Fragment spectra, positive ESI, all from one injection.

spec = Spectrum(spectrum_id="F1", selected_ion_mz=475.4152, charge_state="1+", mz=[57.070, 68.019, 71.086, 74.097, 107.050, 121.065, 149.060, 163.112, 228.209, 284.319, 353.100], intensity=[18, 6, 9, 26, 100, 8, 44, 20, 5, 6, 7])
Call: Fragment formulas: 163.112 C11H15O+, 149.060 C9H9O2+, 107.050 C7H7O+. [M+H]+ of C31H54O3; a weak lead is octadecyl 3-(3-tert-butyl-4-hydroxyphenyl)propanoate, CCCCCCCCCCCCCCCCCCOC(=O)CCc1ccc(O)c(C(C)(C)C)c1 or something close to it. Class: Fatty Acyls. Observed at 801 s.
Chance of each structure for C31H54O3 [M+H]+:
- octadecyl 3-(3-tert-butyl-4-hydroxyphenyl)propanoate, CCCCCCCCCCCCCCCCCCOC(=O)CCc1ccc(O)c(C(C)(C)C)c1 0.69
- tetradecyl 3-(3,5-ditert-butyl-4-hydroxyphenyl)propanoate, CCCCCCCCCCCCCCOC(=O)CCc1cc(C(C)(C)C)c(O)c(C(C)(C)C)c1 0.04
- other 0.27

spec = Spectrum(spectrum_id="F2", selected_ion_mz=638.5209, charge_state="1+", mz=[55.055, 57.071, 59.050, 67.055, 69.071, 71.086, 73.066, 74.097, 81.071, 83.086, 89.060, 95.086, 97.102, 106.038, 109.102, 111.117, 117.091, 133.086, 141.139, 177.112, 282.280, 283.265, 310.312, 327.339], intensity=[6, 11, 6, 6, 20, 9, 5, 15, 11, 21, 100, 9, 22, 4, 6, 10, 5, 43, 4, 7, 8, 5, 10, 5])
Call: [M+NH4]+ of C34H68O9; a weak lead is CCCCCCCCC=CCCCCCCCCOCCOCCOCCOCCOCCOCCOCCOCCO or something close to it. Class: Organooxygen compounds. Observed at 805 s.
Chance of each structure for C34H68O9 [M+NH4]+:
- CCCCCCCCC=CCCCCCCCCOCCOCCOCCOCCOCCOCCOCCOCCO 0.51
- CCCCCCCCC=CCCCCCCCCC(O)COCCOCCOCCOCCOCCOCCOCCO 0.06
- other 0.43

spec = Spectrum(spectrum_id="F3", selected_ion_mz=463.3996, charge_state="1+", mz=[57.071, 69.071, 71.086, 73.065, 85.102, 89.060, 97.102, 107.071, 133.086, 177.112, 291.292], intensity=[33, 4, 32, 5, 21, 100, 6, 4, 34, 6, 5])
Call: [M+H]+ of C26H54O6; a weak lead is CCCCCCCCCCCCOCCOCCOCCOCCOCCOCCCC or something close to it. Class: Organooxygen compounds. Observed at 806 s.
Chance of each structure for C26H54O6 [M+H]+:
- CCCCCCCCCCCCOCCOCCOCCOCCOCCOCCCC 0.55
- 2-[2-[2-[2-(2-hexadecoxyethoxy)ethoxy]ethoxy]ethoxy]ethanol, CCCCCCCCCCCCCCCCOCCOCCOCCOCCOCCO 0.15
- CCCCCCCCCCOCCOCCOCCOCCOCCOCCCCCC 0.04
- other 0.26

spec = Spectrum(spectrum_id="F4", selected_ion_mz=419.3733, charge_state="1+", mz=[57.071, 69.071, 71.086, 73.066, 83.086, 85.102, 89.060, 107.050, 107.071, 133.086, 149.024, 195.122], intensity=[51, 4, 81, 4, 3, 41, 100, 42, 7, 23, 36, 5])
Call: Ion formula probably C24H51O5+. Observed at 808 s.
Chance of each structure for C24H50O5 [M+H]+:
- 2-[2-[2-(2-hexadecoxyethoxy)ethoxy]ethoxy]ethanol, CCCCCCCCCCCCCCCCOCCOCCOCCOCCO 0.49
- other 0.51

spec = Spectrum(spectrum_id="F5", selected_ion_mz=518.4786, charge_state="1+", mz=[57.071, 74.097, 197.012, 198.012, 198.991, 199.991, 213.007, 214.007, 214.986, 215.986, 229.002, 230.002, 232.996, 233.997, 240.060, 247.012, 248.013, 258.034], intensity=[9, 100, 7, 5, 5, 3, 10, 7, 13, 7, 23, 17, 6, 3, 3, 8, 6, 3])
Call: Formula candidates: C30H64NO5+, score 0.14. Low-mass fragments fit 74.097 C4H12N+. Observed at 813 s.

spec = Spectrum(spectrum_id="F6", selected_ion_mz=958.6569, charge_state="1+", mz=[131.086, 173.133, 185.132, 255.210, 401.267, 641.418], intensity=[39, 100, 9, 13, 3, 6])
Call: Ion formula probably C62H88NO7+. Observed at 816 s.
Chance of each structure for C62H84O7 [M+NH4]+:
- CC(C)c1ccc2c(c1)CCC1C(C)(C(=O)OCC(CO)(COC(=O)C3(C)CCCC4(C)c5ccccc5CCC34)COC(=O)C3(C)CCCC4(C)c5ccc(C(C)C)cc5CCC34)CCCC21C (in silico) 0.13
- other 0.87

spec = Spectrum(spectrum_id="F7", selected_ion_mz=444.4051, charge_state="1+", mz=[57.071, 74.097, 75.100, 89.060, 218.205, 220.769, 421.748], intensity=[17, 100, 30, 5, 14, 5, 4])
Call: Ion formula probably C26H54NO4+. This ion alone may not settle the call. Observed at 820 s.

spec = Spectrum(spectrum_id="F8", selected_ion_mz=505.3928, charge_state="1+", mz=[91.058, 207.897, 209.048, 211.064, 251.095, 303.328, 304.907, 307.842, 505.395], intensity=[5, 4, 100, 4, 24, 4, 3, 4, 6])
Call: Formula candidates: C28H57O5S+, score 0.37. Observed at 826 s.

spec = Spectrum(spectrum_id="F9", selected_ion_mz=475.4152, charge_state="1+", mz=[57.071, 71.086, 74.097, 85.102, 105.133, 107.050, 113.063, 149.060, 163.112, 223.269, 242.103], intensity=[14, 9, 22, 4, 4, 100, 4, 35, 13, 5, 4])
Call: [M+H]+ of C31H54O3; a weak lead is octadecyl 3-(3-tert-butyl-4-hydroxyphenyl)propanoate, CCCCCCCCCCCCCCCCCCOC(=O)CCc1ccc(O)c(C(C)(C)C)c1 or something close to it. Class: Fatty Acyls. Observed at 829 s.
Chance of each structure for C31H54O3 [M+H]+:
- octadecyl 3-(3-tert-butyl-4-hydroxyphenyl)propanoate, CCCCCCCCCCCCCCCCCCOC(=O)CCc1ccc(O)c(C(C)(C)C)c1 0.69
- tetradecyl 3-(3,5-ditert-butyl-4-hydroxyphenyl)propanoate, CCCCCCCCCCCCCCOC(=O)CCc1cc(C(C)(C)C)c(O)c(C(C)(C)C)c1 0.04
- other 0.27

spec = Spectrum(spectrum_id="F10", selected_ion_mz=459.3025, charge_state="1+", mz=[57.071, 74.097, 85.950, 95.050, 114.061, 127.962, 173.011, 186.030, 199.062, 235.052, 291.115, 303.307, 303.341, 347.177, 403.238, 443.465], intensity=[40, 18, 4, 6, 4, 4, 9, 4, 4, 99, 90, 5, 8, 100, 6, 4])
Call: Likely formula C28H43O3P ([M+H]+, ion C28H44O3P+). Class: Benzene and substituted derivatives. Observed at 831 s.
Chance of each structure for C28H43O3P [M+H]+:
- bis(2,4-ditert-butylphenyl) hydrogen phosphite, CC(C)(C)c1ccc(OP(O)Oc2ccc(C(C)(C)C)cc2C(C)(C)C)c(C(C)(C)C)c1 0.49
- bis(3,5-ditert-butylphenyl) hydrogen phosphite, CC(C)(C)c1cc(OP(O)Oc2cc(C(C)(C)C)cc(C(C)(C)C)c2)cc(C(C)(C)C)c1 0.03
- bis(3,4-ditert-butylphenyl) hydrogen phosphite, CC(C)(C)c1ccc(OP(O)Oc2ccc(C(C)(C)C)c(C(C)(C)C)c2)cc1C(C)(C)C 0.03
- other 0.45

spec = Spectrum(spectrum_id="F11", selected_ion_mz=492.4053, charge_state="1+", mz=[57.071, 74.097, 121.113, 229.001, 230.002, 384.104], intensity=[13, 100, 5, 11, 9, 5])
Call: Ion formula probably C30H54NO4+. Observed at 836 s.

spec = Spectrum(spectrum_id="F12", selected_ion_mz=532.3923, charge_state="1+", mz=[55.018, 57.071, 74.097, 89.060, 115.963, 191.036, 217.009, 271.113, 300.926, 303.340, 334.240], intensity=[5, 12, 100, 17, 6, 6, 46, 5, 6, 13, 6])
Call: Formula candidates: C32H55NO3P+, score 0.14. Low-mass fragments fit 89.060 C4H9O2+, 74.097 C4H12N+, 55.018 C3H3O+. Observed at 837 s.

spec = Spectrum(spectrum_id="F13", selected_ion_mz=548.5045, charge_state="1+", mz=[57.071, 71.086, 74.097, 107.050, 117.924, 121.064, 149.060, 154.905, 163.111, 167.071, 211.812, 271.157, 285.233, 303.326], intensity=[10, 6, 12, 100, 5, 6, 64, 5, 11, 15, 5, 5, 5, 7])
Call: [M+NH4]+ of C35H62O3; probably Irganox 1076, CCCCCCCCCCCCCCCCCCOC(=O)CCc1cc(C(C)(C)C)c(O)c(C(C)(C)C)c1 or a near isomer. Class: Fatty Acyls. Observed at 841 s.
Chance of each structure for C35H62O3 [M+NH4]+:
- Irganox 1076, CCCCCCCCCCCCCCCCCCOC(=O)CCc1cc(C(C)(C)C)c(O)c(C(C)(C)C)c1 0.80
- other 0.20

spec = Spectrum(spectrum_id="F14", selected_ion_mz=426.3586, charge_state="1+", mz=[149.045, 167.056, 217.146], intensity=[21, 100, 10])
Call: Reads as siloxane background ion. Observed at 844 s.

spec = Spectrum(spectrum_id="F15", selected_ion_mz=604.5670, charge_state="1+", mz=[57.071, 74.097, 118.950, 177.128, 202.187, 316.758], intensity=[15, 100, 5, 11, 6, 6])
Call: Ion formula probably C39H74NO3+. Observed at 849 s.

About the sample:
Acquired on: Q Exactive HF
Preparation in this study: Methanol extract or standards injected on Kinetex C18 micro-flow column (150x1 mm) with water/acetonitrile 0.1% formic acid gradient; post-column ammonium acetate make-up and chymotrypsin infusion; Q Exactive HF, positive mode.
Sample metadata: method: native setup; run type: pooled QC
Dataset: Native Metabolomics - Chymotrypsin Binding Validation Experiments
